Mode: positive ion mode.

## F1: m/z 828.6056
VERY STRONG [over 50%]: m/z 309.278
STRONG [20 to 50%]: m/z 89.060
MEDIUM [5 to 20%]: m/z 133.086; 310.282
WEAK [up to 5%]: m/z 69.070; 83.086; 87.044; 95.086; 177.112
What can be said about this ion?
Tentatively CCCCCCCCC=CCCCCCCCC(=O)OCCOCCOCCOCCOCCOCCOCCOCCOCCOCCOCCOCCO or a related isomer (C42H82O14, [M+NH4]+). Observed at 315 s.
Structure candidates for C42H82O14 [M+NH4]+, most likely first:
  CCCCCCCCC=CCCCCCCCC(=O)OCCOCCOCCOCCOCCOCCOCCOCCOCCOCCOCCOCCO (69%)
  something else (31%)
Fragment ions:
  309.278 C20H37O2+
  133.086 C6H13O3+
  89.060 C4H9O2+
  87.044 C4H7O2+
  83.086 C6H11+

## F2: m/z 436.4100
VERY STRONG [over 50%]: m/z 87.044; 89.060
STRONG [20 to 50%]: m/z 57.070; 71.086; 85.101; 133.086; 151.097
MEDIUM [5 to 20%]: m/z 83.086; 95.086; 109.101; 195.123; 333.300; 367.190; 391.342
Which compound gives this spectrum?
Small ions: 109.101 C8H13+, 95.086 C7H11+, 89.060 C4H9O2+, 87.044 C4H7O2+, 85.101 C6H13+, 83.086 C6H11+, 71.086 C5H11+, 57.070 C4H9+. Commonly read as 89.060 (polyethylene glycol unit), though other structures fit. Observed at 309 s.

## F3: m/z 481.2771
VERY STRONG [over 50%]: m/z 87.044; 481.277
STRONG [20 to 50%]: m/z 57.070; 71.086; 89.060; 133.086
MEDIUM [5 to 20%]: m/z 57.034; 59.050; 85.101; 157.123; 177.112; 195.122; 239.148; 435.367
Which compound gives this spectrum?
Likely formula C24H42O8 ([M+Na]+, ion C24H42NaO8+). Likely class: Carboxylic acids and derivatives. Another ion of the same compound would help confirm this. Observed at 308 s.
Fragment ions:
  481.277 precursor
  239.148 C10H23O6+
  195.122 C8H19O5+
  177.112 C8H17O4+
  157.123 C9H17O2+
  133.086 C6H13O3+
  89.060 C4H9O2+
  87.044 C4H7O2+
  85.101 C6H13+
  71.086 C5H11+
  59.050 C3H7O+
  57.070 C4H9+
  57.034 C3H5O+

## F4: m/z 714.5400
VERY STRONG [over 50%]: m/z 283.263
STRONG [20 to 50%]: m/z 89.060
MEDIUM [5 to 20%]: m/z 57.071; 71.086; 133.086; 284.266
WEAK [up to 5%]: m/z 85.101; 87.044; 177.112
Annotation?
Likely CCCCCCCCCCCCCCCC(=O)OCCOCCOCCOCCOCCOCCOCCOCCOCCOCCO or a close isomer (C36H72O12, [M+NH4]+). Likely class: Fatty Acyls. Observed at 313 s.
Structure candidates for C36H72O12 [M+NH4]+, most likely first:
  CCCCCCCCCCCCCCCC(=O)OCCOCCOCCOCCOCCOCCOCCOCCOCCOCCO (73%)
  something else (27%)
Fragment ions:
  283.263 C18H35O2+
  133.086 C6H13O3+
  89.060 C4H9O2+
  71.086 C5H11+
  57.071 C4H9+

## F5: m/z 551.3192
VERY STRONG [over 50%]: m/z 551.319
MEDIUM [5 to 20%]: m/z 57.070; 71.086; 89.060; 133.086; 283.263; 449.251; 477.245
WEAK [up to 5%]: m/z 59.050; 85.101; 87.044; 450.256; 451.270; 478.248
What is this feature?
Likely formula C28H48O9 ([M+Na]+, ion C28H48NaO9+). Observed at 313 s.
Fragment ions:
  551.319 precursor
  477.245 C24H38NaO8+
  283.263 C18H35O2+
  133.086 C6H13O3+
  89.060 C4H9O2+
  87.044 C4H7O2+
  85.101 C6H13+
  71.086 C5H11+
  59.050 C3H7O+
  57.070 C4H9+

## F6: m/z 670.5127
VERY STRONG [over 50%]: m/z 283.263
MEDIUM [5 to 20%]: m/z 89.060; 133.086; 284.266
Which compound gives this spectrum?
Likely CCCCCCCCCCCCCCCC(=O)OCCOCCOCCOCCOCCOCCOCCOCCOCCO or a close isomer (C34H68O11, [M+NH4]+). Observed at 314 s.
Structure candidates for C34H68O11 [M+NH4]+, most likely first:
  CCCCCCCCCCCCCCCC(=O)OCCOCCOCCOCCOCCOCCOCCOCCOCCO (70%)
  something else (30%)
Fragment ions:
  283.263 C18H35O2+
  133.086 C6H13O3+
  89.060 C4H9O2+

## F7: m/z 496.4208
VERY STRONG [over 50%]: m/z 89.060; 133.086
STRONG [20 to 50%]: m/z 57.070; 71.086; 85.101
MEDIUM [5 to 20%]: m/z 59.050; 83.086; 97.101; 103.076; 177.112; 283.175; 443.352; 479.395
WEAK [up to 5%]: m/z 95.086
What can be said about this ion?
Tentatively 3,6,9,12,15,18-Hexaoxadotriacontan-1-ol, CCCCCCCCCCCCCCOCCOCCOCCOCCOCCOCCO or a related isomer (C26H54O7, [M+NH4]+). Likely class: Organooxygen compounds. Observed at 308 s.
Structure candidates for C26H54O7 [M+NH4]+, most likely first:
  3,6,9,12,15,18-Hexaoxadotriacontan-1-ol, CCCCCCCCCCCCCCOCCOCCOCCOCCOCCOCCO (57%)
  something else (43%)
Fragment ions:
  479.395 C26H55O7+
  283.175 C12H27O7+
  103.076 C5H11O2+
  97.101 C7H13+
  95.086 C7H11+
  85.101 C6H13+
  83.086 C6H11+
  71.086 C5H11+
  59.050 C3H7O+
  57.070 C4H9+

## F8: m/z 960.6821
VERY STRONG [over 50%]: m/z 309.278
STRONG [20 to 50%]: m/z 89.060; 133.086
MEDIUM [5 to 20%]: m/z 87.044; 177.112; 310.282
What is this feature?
Small ions: 89.060 C4H9O2+, 87.044 C4H7O2+. Commonly read as 89.060 (polyethylene glycol unit), though other structures fit. Observed at 312 s.

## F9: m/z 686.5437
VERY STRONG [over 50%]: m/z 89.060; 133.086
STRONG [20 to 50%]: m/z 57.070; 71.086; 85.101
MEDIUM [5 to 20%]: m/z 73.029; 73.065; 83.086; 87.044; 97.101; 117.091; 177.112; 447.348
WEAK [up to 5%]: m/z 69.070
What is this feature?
Tentatively CCCCCCCCCCCCCCCOCCOCCOCCOCCOCCOCCOCCOCCOCCOCCO or a related isomer (C35H72O11, [M+NH4]+). Likely class: Organooxygen compounds. Observed at 316 s.
Structure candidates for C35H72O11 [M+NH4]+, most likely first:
  CCCCCCCCCCCCCCCOCCOCCOCCOCCOCCOCCOCCOCCOCCOCCO (40%)
  something else (60%)
Fragment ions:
  177.112 C8H17O4+
  133.086 C6H13O3+
  117.091 C6H13O2+
  97.101 C7H13+
  89.060 C4H9O2+
  87.044 C4H7O2+
  85.101 C6H13+
  83.086 C6H11+
  73.065 C4H9O+
  73.029 C3H5O2+
  71.086 C5H11+
  69.070 C5H9+
  57.070 C4H9+

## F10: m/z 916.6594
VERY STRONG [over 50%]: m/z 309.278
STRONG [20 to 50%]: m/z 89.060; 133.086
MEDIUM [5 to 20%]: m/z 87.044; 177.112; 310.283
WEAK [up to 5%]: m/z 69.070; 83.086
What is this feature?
Likely CCCCCCCCC=CCCCCCCCC(=O)OCCOCCOCCOCCOCCOCCOCCOCCOCCOCCOCCOCCOCCOCCO or a close isomer (C46H90O16, [M+NH4]+). Observed at 314 s.
Structure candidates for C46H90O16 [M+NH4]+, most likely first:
  CCCCCCCCC=CCCCCCCCC(=O)OCCOCCOCCOCCOCCOCCOCCOCCOCCOCCOCCOCCOCCOCCO (74%)
  something else (26%)
Fragment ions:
  309.278 C20H37O2+
  177.112 C8H17O4+
  133.086 C6H13O3+
  89.060 C4H9O2+
  87.044 C4H7O2+

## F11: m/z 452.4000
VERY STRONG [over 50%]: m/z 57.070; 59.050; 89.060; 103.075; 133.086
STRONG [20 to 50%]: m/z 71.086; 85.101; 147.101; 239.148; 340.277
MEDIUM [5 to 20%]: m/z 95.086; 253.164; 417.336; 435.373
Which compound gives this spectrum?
Precursor loses NH3 to 435.373. Small ions: 95.086 C7H11+, 89.060 C4H9O2+, 85.101 C6H13+, 71.086 C5H11+, 59.050 C3H7O+, 57.070 C4H9+. Commonly read as 89.060 (polyethylene glycol unit), though other structures fit. Observed at 310 s.

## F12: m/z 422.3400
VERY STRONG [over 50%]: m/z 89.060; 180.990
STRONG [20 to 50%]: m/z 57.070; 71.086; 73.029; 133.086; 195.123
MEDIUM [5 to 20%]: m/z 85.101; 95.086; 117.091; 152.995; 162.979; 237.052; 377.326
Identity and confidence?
Small ions: 95.086 C7H11+, 89.060 C4H9O2+, 85.101 C6H13+, 73.029 C3H5O2+, 71.086 C5H11+, 57.070 C4H9+. Commonly read as 89.060 (polyethylene glycol unit), though other structures fit. Observed at 315 s.

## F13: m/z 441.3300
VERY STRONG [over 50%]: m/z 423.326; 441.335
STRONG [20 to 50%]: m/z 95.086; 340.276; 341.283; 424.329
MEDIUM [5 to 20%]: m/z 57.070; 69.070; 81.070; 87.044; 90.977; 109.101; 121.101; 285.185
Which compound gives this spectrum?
Small ions: 121.101 C9H13+, 109.101 C8H13+, 95.086 C7H11+, 87.044 C4H7O2+, 81.070 C6H9+, 69.070 C5H9+, 57.070 C4H9+. Observed at 310 s.

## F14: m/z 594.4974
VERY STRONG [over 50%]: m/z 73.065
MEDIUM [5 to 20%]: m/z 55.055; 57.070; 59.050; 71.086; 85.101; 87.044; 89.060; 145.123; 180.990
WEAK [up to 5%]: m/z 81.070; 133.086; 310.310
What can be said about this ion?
Best ion formula, uncertain: C32H68NO8+. Observed at 314 s.
Structure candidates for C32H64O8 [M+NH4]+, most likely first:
  1,6,11,16,21,26,31,36-octaoxacyclotetracontane, C1CCOCCCCOCCCCOCCCCOCCCCOCCCCOCCCCOCCCCOC1 (32%)
  something else (68%)
Fragment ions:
  310.310 C20H40NO+
  145.123 C8H17O2+
  87.044 C4H7O2+
  85.101 C6H13+
  81.070 C6H9+
  73.065 C4H9O+
  71.086 C5H11+
  59.050 C3H7O+
  57.070 C4H9+
  55.055 C4H7+

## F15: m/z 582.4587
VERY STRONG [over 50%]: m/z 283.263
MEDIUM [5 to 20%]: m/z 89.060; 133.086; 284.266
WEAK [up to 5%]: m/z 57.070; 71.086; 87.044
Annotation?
Likely CCCCCCCCCCCCCCCC(=O)OCCOCCOCCOCCOCCOCCOCCO or a close isomer (C30H60O9, [M+NH4]+). Observed at 316 s.
Structure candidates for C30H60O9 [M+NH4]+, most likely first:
  CCCCCCCCCCCCCCCC(=O)OCCOCCOCCOCCOCCOCCOCCO (71%)
  something else (29%)
Fragment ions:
  283.263 C18H35O2+
  133.086 C6H13O3+
  89.060 C4H9O2+
  87.044 C4H7O2+
  57.070 C4H9+

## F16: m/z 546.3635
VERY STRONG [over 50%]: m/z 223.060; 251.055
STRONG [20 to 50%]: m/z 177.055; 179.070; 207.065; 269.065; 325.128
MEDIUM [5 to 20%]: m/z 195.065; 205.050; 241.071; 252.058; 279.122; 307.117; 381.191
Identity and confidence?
Likely formula C28H48O9 ([M+NH4]+, ion C28H52NO9+). Observed at 313 s.
Fragment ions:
  279.122 C15H19O5+
  269.065 C12H13O7+
  251.055 C12H11O6+
  241.071 C11H13O6+
  223.060 C11H11O5+
  207.065 C11H11O4+
  205.050 C11H9O4+
  195.065 C10H11O4+
  179.070 C10H11O3+
  177.055 C10H9O3+

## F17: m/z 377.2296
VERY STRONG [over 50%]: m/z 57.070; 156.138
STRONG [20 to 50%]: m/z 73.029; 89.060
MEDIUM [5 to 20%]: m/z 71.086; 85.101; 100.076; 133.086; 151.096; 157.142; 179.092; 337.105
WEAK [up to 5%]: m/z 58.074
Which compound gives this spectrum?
Best ion formula, uncertain: C22H33O5+. May be an in-source fragment. Observed at 312 s.
Fragment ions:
  179.092 C7H15O5+
  151.096 C6H15O4+
  85.101 C6H13+
  73.029 C3H5O2+
  71.086 C5H11+
  57.070 C4H9+

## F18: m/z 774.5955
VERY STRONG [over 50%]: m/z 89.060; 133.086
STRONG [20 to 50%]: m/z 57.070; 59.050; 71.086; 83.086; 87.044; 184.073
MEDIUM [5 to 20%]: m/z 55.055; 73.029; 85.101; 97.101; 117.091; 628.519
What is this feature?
Best ion formula, uncertain: C39H84NO13+. Observed at 314 s.
Structure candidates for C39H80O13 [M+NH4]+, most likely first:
  CCCCCCCCCCCCCCCOCCOCCOCCOCCOCCOCCOCCOCCOCCOCCOCCOCCO (49%)
  something else (51%)
Fragment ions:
  628.519 C36H70NO7+
  184.073 C9H12O4+•
  133.086 C6H13O3+
  117.091 C6H13O2+
  97.101 C7H13+
  89.060 C4H9O2+
  87.044 C4H7O2+
  85.101 C6H13+
  83.086 C6H11+
  73.029 C3H5O2+
  71.086 C5H11+
  59.050 C3H7O+
  57.070 C4H9+
  55.055 C4H7+

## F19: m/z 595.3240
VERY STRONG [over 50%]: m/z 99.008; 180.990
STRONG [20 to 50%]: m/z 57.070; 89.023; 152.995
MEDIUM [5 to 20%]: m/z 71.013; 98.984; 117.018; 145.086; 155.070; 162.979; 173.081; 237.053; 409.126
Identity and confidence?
Best ion formula, uncertain: C28H52O11P+. Observed at 310 s.
Fragment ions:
  409.126 C16H26O10P+
  237.053 C8H14O6P+
  180.990 C4H6O6P+
  173.081 C8H13O4+
  162.979 C4H4O5P+
  155.070 C8H11O3+
  152.995 C3H6O5P+
  145.086 C7H13O3+
  117.018 C4H5O4+
  99.008 C4H3O3+
  98.984 H4O4P+
  89.023 C3H5O3+
  71.013 C3H3O2+
  57.070 C4H9+

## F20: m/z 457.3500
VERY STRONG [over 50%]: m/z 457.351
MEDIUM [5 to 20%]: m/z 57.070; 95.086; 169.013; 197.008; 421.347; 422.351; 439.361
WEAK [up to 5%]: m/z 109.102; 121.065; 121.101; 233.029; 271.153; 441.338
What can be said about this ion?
Best ion formula, uncertain: C24H50NaO6+. Another ion of the same compound would help confirm this. Observed at 308 s.
Fragment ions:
  457.351 precursor
  271.153 C12H24NaO5+
  121.101 C9H13+
  121.065 C8H9O+
  109.102 C8H13+
  95.086 C7H11+
  57.070 C4H9+

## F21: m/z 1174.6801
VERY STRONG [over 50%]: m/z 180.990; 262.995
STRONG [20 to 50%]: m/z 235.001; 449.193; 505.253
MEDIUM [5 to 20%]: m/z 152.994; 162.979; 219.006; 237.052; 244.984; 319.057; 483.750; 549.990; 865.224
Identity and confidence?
Likely formula C28H51O10P ([2M+NH4]+, ion C56H106NO20P2+). Another ion of the same compound would help confirm this. Observed at 308 s.
Fragment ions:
  319.057 C12H16O8P+
  262.995 C8H8O8P+
  237.052 C8H14O6P+
  235.001 C7H8O7P+
  219.006 C7H8O6P+
  180.990 C4H6O6P+
  162.979 C4H4O5P+
  152.994 C3H6O5P+

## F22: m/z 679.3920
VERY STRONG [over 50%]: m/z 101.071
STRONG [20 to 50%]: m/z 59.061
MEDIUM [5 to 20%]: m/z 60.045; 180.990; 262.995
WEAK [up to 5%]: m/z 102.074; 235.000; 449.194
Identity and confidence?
Small ions: 101.071 C4H9N2O+, 60.045 C2H6NO+, 59.061 C2H7N2+. Observed at 307 s.

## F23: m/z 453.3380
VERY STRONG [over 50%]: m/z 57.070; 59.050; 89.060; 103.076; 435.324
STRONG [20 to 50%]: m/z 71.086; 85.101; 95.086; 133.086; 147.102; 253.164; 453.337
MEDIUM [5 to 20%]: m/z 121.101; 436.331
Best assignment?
Best ion formula, uncertain: C30H45O3+. A better scan would help confirm this. Observed at 313 s.
Fragment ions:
  453.337 precursor
  435.324 C30H43O2+
  147.102 C7H15O3+
  121.101 C9H13+
  103.076 C5H11O2+
  95.086 C7H11+
  85.101 C6H13+
  71.086 C5H11+
  59.050 C3H7O+
  57.070 C4H9+

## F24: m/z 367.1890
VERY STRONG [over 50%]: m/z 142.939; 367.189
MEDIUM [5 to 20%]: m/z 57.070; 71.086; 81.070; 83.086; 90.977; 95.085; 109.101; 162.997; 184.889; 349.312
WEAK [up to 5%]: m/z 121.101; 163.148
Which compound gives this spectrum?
Small ions: 109.101 C8H13+, 95.085 C7H11+, 83.086 C6H11+, 81.070 C6H9+, 71.086 C5H11+, 57.070 C4H9+. Observed at 312 s.

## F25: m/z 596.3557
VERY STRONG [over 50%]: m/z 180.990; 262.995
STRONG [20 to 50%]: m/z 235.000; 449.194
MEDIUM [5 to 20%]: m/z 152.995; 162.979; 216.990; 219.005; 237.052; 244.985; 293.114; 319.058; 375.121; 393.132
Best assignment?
Likely formula C28H51O10P ([M+NH4]+, ion C28H55NO10P+). Observed at 308 s.
Structure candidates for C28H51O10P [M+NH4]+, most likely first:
  CCCCOC(=O)CC(C(=O)OCCCC)P(=O)(OCCCC)C(CC(=O)OCCCC)C(=O)OCCCC (in silico) (16%)
  something else (84%)
Fragment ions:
  319.058 C12H16O8P+
  293.114 C12H22O6P+
  262.995 C8H8O8P+
  244.985 C8H6O7P+
  237.052 C8H14O6P+
  235.000 C7H8O7P+
  219.005 C7H8O6P+
  216.990 C7H6O6P+
  180.990 C4H6O6P+
  162.979 C4H4O5P+
  152.995 C3H6O5P+

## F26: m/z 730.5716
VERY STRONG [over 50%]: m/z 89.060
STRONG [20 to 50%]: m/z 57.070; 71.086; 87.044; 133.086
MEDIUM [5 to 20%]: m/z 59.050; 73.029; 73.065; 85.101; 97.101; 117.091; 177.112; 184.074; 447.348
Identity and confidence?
Tentatively CCCCCCCCCCCCCCCOCCOCCOCCOCCOCCOCCOCCOCCOCCOCCOCCO or a related isomer (C37H76O12, [M+NH4]+). Observed at 315 s.
Structure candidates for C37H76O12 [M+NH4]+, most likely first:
  CCCCCCCCCCCCCCCOCCOCCOCCOCCOCCOCCOCCOCCOCCOCCOCCO (51%)
  something else (49%)
Fragment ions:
  184.074 C9H12O4+•
  177.112 C8H17O4+
  133.086 C6H13O3+
  117.091 C6H13O2+
  97.101 C7H13+
  89.060 C4H9O2+
  87.044 C4H7O2+
  85.101 C6H13+
  73.065 C4H9O+
  73.029 C3H5O2+
  71.086 C5H11+
  59.050 C3H7O+
  57.070 C4H9+

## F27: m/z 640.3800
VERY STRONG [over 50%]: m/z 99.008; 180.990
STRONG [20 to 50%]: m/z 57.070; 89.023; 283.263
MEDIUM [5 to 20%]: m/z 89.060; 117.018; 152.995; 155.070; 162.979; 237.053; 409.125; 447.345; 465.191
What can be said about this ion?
Small ions: 99.008 C4H3O3+, 89.060 C4H9O2+, 89.023 C3H5O3+, 57.070 C4H9+. Observed at 311 s.

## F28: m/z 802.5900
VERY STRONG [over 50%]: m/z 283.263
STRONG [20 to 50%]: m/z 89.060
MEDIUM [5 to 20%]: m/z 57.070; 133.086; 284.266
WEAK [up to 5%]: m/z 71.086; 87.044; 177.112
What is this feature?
Likely CCCCCCCCCCCCCCCC(=O)OCCOCCOCCOCCOCCOCCOCCOCCOCCOCCOCCOCCO or a close isomer (C40H80O14, [M+NH4]+). Observed at 311 s.
Structure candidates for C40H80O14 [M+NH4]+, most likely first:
  CCCCCCCCCCCCCCCC(=O)OCCOCCOCCOCCOCCOCCOCCOCCOCCOCCOCCOCCO (72%)
  something else (28%)
Fragment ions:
  283.263 C18H35O2+
  177.112 C8H17O4+
  133.086 C6H13O3+
  89.060 C4H9O2+
  87.044 C4H7O2+
  71.086 C5H11+
  57.070 C4H9+

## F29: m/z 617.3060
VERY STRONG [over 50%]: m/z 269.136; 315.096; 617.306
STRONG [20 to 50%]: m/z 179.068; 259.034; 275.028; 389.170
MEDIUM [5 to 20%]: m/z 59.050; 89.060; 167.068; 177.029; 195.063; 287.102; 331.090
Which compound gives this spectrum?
Small ions: 89.060 C4H9O2+, 59.050 C3H7O+. Commonly read as 89.060 (polyethylene glycol unit), though other structures fit. Observed at 311 s.

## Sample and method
Organism or sample type: Homo sapiens
MS platform: Q Exactive
Time: day 4
Material: oral cavity swab
Extract: ethanol-water (9:1)
Method: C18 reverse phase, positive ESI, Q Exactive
Tags: SEED, untargeted metabolomics, fecal
